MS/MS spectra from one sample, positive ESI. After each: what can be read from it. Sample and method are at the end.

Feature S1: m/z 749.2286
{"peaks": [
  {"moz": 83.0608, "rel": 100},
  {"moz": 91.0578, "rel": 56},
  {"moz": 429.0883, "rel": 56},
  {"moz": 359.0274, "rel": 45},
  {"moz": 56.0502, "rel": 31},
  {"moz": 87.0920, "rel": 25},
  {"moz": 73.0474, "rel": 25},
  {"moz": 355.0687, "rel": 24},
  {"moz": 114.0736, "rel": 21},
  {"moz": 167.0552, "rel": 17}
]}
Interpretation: Likely siloxane background ion. Elutes at 690 s.

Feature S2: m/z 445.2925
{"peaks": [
  {"moz": 445.2932, "rel": 100, "label": "C25H42NaO5+ (precursor)"},
  {"moz": 167.1066, "rel": 17, "label": "C10H15O2+"},
  {"moz": 223.1692, "rel": 17, "label": "C14H23O2+"},
  {"moz": 93.0703, "rel": 11, "label": "C7H9+"},
  {"moz": 427.3557, "rel": 8},
  {"moz": 95.0857, "rel": 3, "label": "C7H11+"},
  {"moz": 135.1169, "rel": 2, "label": "C10H15+"},
  {"moz": 359.0265, "rel": 2},
  {"moz": 69.0704, "rel": 2, "label": "C5H9+"},
  {"moz": 389.2307, "rel": 2, "label": "C21H34NaO5+ loss of C4H8"}
]}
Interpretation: Likely formula C25H42O5 ([M+Na]+, ion C25H42NaO5+). Another ion of the same compound would help confirm this. Elutes at 507 s.

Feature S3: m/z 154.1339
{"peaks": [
  {"moz": 112.0872, "rel": 100, "label": "C5H10N3+ loss of C3H6"},
  {"moz": 111.0918, "rel": 84, "label": "C6H11N2+ loss of C2H5N"},
  {"moz": 113.0358, "rel": 48},
  {"moz": 85.0764, "rel": 39, "label": "C4H9N2+ loss of C4H7N"},
  {"moz": 154.1341, "rel": 38, "label": "C8H16N3+ (precursor)"},
  {"moz": 72.0449, "rel": 35},
  {"moz": 95.0606, "rel": 33, "label": "C5H7N2+ loss of C3H9N"},
  {"moz": 70.0657, "rel": 33, "label": "C4H8N+ loss of C4H8N2"},
  {"moz": 113.0905, "rel": 27},
  {"moz": 137.1070, "rel": 27, "label": "C8H13N2+ loss of NH3"}
]}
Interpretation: Likely formula C8H15N3 ([M+H]+, ion C8H16N3+). Elutes at 683 s.

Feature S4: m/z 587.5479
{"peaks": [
  {"moz": 587.5493, "rel": 100, "label": "C36H72N2NaO2+ (precursor)"},
  {"moz": 59.0498, "rel": 14, "label": "C3H7O+"},
  {"moz": 57.0342, "rel": 3, "label": "C3H5O+"},
  {"moz": 81.0315, "rel": 2, "label": "C3H6NaO+"},
  {"moz": 81.0704, "rel": 2, "label": "C6H9+"},
  {"moz": 250.2226, "rel": 2},
  {"moz": 442.9148, "rel": 2},
  {"moz": 95.0855, "rel": 2, "label": "C7H11+"},
  {"moz": 188.9509, "rel": 2},
  {"moz": 447.2852, "rel": 2}
]}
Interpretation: [M+Na]+ of C36H72N2O2; a weak lead is N-[2-(hexadecanoylamino)ethyl]octadecanamide, CCCCCCCCCCCCCCCCCC(=O)NCCNC(=O)CCCCCCCCCCCCCCC or something close to it. Another ion of the same compound would help confirm this. Elutes at 603 s.

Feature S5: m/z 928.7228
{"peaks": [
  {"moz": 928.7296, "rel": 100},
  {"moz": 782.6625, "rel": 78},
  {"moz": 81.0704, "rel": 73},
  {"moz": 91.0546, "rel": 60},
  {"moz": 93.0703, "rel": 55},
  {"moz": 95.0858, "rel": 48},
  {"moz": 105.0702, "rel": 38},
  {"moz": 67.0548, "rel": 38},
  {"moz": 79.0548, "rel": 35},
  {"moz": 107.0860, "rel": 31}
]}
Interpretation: Small ions: 107.0860 C8H11+, 105.0702 C8H9+, 95.0858 C7H11+, 93.0703 C7H9+, 91.0546 C7H7+, 81.0704 C6H9+, 79.0548 C6H7+, 67.0548 C5H7+. Often a marker: 91.0546 (benzyl or tropylium); isomers are possible. No formula scored well. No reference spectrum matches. Elutes at 607 s.

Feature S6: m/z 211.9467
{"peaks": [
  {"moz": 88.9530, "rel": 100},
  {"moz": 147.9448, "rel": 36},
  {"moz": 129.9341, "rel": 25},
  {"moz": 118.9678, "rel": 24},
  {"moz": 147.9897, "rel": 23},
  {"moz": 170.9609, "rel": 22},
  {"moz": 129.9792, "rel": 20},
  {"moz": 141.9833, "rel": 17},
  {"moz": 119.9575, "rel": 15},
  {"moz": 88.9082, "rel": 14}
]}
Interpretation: Likely inorganic or metal-containing ion. Elutes at 728 s.

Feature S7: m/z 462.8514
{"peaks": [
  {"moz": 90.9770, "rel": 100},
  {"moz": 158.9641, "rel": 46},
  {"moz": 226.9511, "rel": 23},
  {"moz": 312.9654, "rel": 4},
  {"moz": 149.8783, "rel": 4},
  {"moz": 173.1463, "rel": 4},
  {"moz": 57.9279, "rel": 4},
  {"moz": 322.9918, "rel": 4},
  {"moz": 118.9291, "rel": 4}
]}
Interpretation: Likely salt cluster ion: C4H8O10Cl2Na6K+. Elutes at 726 s.

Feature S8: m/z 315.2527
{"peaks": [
  {"moz": 279.2317, "rel": 100, "label": "C18H31O2+ loss of 2 H2O"},
  {"moz": 95.0859, "rel": 65, "label": "C7H11+"},
  {"moz": 187.1122, "rel": 57},
  {"moz": 81.0705, "rel": 53, "label": "C6H9+"},
  {"moz": 69.0703, "rel": 47, "label": "C5H9+"},
  {"moz": 67.0548, "rel": 45, "label": "C5H7+"},
  {"moz": 121.1015, "rel": 37, "label": "C9H13+"},
  {"moz": 109.1014, "rel": 35, "label": "C8H13+"},
  {"moz": 93.0702, "rel": 26, "label": "C7H9+"},
  {"moz": 107.0860, "rel": 23, "label": "C8H11+"}
]}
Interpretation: Likely formula C18H34O4 ([M+H]+, ion C18H35O4+). Elutes at 504 s.

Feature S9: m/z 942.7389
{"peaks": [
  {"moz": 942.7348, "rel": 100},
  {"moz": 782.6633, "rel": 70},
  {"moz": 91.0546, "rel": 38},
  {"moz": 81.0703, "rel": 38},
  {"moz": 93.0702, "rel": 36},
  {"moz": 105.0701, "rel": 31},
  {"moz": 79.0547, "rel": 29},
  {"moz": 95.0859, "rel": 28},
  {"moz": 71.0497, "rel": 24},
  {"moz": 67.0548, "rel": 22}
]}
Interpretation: Small ions: 105.0701 C8H9+, 95.0859 C7H11+, 93.0702 C7H9+, 91.0546 C7H7+, 81.0703 C6H9+, 79.0547 C6H7+, 71.0497 C4H7O+, 67.0548 C5H7+. Often a marker: 91.0546 (benzyl or tropylium); isomers are possible. No formula scored well. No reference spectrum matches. Elutes at 715 s.

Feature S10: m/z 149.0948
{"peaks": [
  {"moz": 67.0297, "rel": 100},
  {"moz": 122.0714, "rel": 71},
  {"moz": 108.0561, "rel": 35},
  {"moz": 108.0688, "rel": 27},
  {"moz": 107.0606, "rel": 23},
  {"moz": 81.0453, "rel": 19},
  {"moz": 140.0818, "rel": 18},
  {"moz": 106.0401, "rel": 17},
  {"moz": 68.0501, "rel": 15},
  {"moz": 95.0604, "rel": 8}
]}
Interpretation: Small ions: 122.0714 C6H8N3+, 108.0561 C5H6N3+, 107.0606 C6H7N2+, 106.0401 C5H4N3+, 95.0604 C5H7N2+, 81.0453 C4H5N2+. No formula scored well. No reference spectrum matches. Elutes at 721 s.

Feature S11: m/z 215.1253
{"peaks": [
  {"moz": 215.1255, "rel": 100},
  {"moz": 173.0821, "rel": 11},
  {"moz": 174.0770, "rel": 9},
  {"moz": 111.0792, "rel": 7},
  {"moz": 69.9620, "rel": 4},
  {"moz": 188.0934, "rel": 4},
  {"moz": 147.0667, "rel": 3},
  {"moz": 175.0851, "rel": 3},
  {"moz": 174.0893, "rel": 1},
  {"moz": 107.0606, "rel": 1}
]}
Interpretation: Small ions: 107.0606 C6H7N2+. No formula scored well. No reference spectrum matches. Elutes at 602 s.

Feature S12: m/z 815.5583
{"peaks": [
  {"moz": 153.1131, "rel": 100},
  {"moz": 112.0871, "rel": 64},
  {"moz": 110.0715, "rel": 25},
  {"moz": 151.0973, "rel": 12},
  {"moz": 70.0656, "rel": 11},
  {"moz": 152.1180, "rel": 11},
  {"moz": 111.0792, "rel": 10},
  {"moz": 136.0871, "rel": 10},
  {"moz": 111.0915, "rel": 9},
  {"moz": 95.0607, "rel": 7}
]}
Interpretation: Small ions: 153.1131 C7H13N4+, 152.1180 C8H14N3+, 136.0871 C7H10N3+, 112.0871 C5H10N3+, 111.0915 C6H11N2+, 110.0715 C5H8N3+, 95.0607 C5H7N2+, 70.0656 C4H8N+. Often a marker: 110.0715 (histidine immonium); isomers are possible. No formula scored well. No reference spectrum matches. Elutes at 666 s.

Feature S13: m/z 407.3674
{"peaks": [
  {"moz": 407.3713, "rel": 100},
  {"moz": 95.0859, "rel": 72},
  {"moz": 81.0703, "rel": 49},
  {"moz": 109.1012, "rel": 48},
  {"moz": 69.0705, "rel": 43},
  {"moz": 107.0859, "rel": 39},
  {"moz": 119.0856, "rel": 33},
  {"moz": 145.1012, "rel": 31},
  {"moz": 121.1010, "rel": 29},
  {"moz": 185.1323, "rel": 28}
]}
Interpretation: Tentative formulas, best first: C30H47+ (100% of fragment height). Under C30H47+: main product ions: 185.1323 C14H17+, 145.1012 C11H13+, 121.1010 C9H13+, 119.0856 C9H11+, 109.1012 C8H13+, 107.0859 C8H11+, 95.0859 C7H11+, 81.0703 C6H9+, 69.0705 C5H9+. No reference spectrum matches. Elutes at 516 s.

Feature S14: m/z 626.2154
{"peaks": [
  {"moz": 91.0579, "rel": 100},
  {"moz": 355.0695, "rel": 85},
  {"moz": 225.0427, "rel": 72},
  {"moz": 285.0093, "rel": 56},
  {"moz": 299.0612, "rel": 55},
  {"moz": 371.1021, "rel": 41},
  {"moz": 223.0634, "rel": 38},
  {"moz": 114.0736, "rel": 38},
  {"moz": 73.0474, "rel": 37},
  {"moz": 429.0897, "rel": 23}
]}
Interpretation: Likely siloxane background ion. Elutes at 607 s.

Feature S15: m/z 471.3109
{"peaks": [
  {"moz": 251.1273, "rel": 100, "label": "C14H19O4+"},
  {"moz": 251.0911, "rel": 46, "label": "C13H15O5+"},
  {"moz": 233.1163, "rel": 34},
  {"moz": 471.3042, "rel": 29},
  {"moz": 233.0811, "rel": 27, "label": "C13H13O4+"},
  {"moz": 105.0702, "rel": 24, "label": "C8H9+"},
  {"moz": 203.1793, "rel": 24, "label": "C15H23+"},
  {"moz": 107.0858, "rel": 21, "label": "C8H11+"},
  {"moz": 119.0859, "rel": 19, "label": "C9H11+"},
  {"moz": 453.2988, "rel": 18, "label": "C29H41O4+ loss of H2O"}
]}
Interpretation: Likely formula C29H42O5 ([M+H]+, ion C29H43O5+). Elutes at 506 s.

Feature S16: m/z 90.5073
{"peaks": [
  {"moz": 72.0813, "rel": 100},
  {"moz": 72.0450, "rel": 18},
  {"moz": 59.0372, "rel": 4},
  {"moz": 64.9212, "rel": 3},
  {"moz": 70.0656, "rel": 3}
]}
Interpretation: No formula scored well. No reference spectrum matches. Elutes at 564 s.

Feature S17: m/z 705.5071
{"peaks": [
  {"moz": 251.1638, "rel": 100, "label": "C15H23O3+"},
  {"moz": 455.3515, "rel": 89, "label": "C30H47O3+"},
  {"moz": 121.1013, "rel": 64, "label": "C9H13+"},
  {"moz": 167.1066, "rel": 56, "label": "C10H15O2+"},
  {"moz": 195.1015, "rel": 48, "label": "C11H15O3+"},
  {"moz": 93.0703, "rel": 37, "label": "C7H9+"},
  {"moz": 705.5079, "rel": 35, "label": "C45H69O6+ (precursor)"},
  {"moz": 107.0857, "rel": 30, "label": "C8H11+"},
  {"moz": 95.0859, "rel": 26, "label": "C7H11+"},
  {"moz": 177.0908, "rel": 25, "label": "C11H13O2+"}
]}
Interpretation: Tentative composition C45H69O6+. Elutes at 605 s.
Structure candidates for C45H68O6 [M+H]+, most likely first: CC(C)CC1CC2(CCC3C(CC(C)C)C4=C(OC3(C)CCC3C2CC3(C)C)C(C)(C)C(=O)C(C)(C)C4=O)OC2=C1C(=O)C(C)(C)C(=O)C2(C)C, p=0.11; not listed, p=0.89

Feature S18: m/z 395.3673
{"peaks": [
  {"moz": 395.3671, "rel": 100, "label": "C29H47+ (precursor)"},
  {"moz": 81.0704, "rel": 39, "label": "C6H9+"},
  {"moz": 159.1169, "rel": 33, "label": "C12H15+"},
  {"moz": 95.0859, "rel": 30, "label": "C7H11+"},
  {"moz": 69.0704, "rel": 30, "label": "C5H9+"},
  {"moz": 105.0701, "rel": 26, "label": "C8H9+"},
  {"moz": 109.1012, "rel": 26, "label": "C8H13+"},
  {"moz": 107.0857, "rel": 23, "label": "C8H11+"},
  {"moz": 93.0702, "rel": 20, "label": "C7H9+"},
  {"moz": 133.1012, "rel": 18, "label": "C10H13+"}
]}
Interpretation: Likely formula C29H50O2 ([M+H-2H2O]+, ion C29H47+). Elutes at 518 s.

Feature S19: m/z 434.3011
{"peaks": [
  {"moz": 434.3008, "rel": 100, "label": "C24H40N3O4+ (precursor)"},
  {"moz": 388.2574, "rel": 18},
  {"moz": 196.2062, "rel": 13, "label": "C13H26N+"},
  {"moz": 184.2056, "rel": 12, "label": "C12H26N+"},
  {"moz": 360.2277, "rel": 9, "label": "C20H30N3O3+ loss of C4H10O"},
  {"moz": 406.2693, "rel": 9, "label": "C22H36N3O4+ loss of C2H4"},
  {"moz": 378.2369, "rel": 7},
  {"moz": 55.0549, "rel": 5, "label": "C4H7+"},
  {"moz": 98.0968, "rel": 5, "label": "C6H12N+"},
  {"moz": 70.0657, "rel": 4, "label": "C4H8N+"}
]}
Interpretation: Tentative composition C24H40N3O4+. Elutes at 508 s.

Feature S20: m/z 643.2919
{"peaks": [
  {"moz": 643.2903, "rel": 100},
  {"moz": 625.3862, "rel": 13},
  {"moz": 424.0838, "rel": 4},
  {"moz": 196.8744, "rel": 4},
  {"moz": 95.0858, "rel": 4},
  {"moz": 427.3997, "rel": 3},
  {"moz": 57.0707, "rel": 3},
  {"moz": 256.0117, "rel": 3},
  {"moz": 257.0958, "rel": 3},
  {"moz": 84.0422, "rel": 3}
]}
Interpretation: Ion formula C33H50NaO7P2+; adduct and structure open. Another ion of the same compound would help confirm this. Elutes at 554 s.

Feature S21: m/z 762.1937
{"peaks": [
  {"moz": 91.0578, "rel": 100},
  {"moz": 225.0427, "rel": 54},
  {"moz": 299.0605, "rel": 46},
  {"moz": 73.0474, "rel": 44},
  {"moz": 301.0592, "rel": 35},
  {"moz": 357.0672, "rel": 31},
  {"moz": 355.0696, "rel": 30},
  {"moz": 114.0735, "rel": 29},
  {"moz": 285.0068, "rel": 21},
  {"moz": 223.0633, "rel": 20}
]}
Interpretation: No formula scored well. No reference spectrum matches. Elutes at 631 s.

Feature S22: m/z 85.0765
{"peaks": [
  {"moz": 85.0764, "rel": 100, "label": "C4H9N2+ (precursor)"},
  {"moz": 68.0501, "rel": 21, "label": "C4H6N+ loss of NH3"},
  {"moz": 58.0658, "rel": 17, "label": "C3H8N+ loss of HCN"},
  {"moz": 57.0455, "rel": 5, "label": "C2H5N2+ loss of C2H4"},
  {"moz": 56.0501, "rel": 3, "label": "C3H6N+ loss of CH3N"}
]}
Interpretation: Likely formula C4H8N2 ([M+H]+, ion C4H9N2+). Elutes at 721 s.
Structure candidates for C4H8N2 [M+H]+, most likely first: 4-aminobutanenitrile, N#CCCCN, p=0.11; 2-methylpropane-1,3-diimine, CC(C=N)C=N, p=0.04; not listed, p=0.85

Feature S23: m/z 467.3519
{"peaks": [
  {"moz": 467.3525, "rel": 100, "label": "C31H47O3+ (precursor)"},
  {"moz": 295.2418, "rel": 63, "label": "C22H31+"},
  {"moz": 81.0703, "rel": 42, "label": "C6H9+"},
  {"moz": 121.1013, "rel": 38, "label": "C9H13+"},
  {"moz": 107.0858, "rel": 35, "label": "C8H11+"},
  {"moz": 109.1013, "rel": 33, "label": "C8H13+"},
  {"moz": 175.1477, "rel": 33, "label": "C13H19+"},
  {"moz": 187.1474, "rel": 33},
  {"moz": 119.0858, "rel": 32, "label": "C9H11+"},
  {"moz": 95.0858, "rel": 31, "label": "C7H11+"}
]}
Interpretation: Tentative composition C31H47O3+. The call may need more than this one scan. Elutes at 543 s.

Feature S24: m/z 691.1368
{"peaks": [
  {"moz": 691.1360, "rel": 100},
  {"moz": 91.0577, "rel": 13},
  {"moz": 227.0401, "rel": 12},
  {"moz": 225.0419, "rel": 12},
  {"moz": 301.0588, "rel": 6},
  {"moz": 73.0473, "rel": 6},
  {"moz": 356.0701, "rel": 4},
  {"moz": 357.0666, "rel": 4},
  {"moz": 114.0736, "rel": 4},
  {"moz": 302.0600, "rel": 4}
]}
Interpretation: No formula scored well. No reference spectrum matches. Elutes at 604 s.

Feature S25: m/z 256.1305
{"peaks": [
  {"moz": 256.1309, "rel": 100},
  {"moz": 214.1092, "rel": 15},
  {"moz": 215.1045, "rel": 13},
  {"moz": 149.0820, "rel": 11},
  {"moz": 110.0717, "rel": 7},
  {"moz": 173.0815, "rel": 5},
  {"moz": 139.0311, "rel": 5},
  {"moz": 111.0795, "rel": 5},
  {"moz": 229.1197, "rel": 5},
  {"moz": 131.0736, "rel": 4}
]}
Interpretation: Neutral losses: HCN to 229.1197, C6H10O4 to 110.0717. Small ions: 110.0717 C5H8N3+. Often a marker: 110.0717 (histidine immonium); isomers are possible. No formula scored well. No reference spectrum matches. Elutes at 622 s.

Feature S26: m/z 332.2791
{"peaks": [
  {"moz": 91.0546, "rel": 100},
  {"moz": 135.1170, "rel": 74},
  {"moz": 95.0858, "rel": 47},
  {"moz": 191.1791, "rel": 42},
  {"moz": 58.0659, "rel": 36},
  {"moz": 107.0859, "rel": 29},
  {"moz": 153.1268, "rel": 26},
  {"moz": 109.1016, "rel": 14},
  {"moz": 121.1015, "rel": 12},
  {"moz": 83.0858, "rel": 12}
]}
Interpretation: Tentative formulas, best first: C18H38NO4+ (62% of fragment height). Under C18H38NO4+: fragments: 153.1268 C10H17O+, 135.1170 C10H15+, 121.1015 C9H13+, 109.1016 C8H13+, 107.0859 C8H11+, 95.0858 C7H11+, 91.0546 C7H7+, 83.0858 C6H11+. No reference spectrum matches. Elutes at 698 s.

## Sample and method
Acquired on: Q Exactive Plus
Setting: city: Ladera Ranch
State: CA
Method: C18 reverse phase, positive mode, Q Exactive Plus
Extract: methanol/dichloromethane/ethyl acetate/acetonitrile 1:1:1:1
Material: backyard soil
Dataset: Universtiy of Oklahoma USA soils 2019
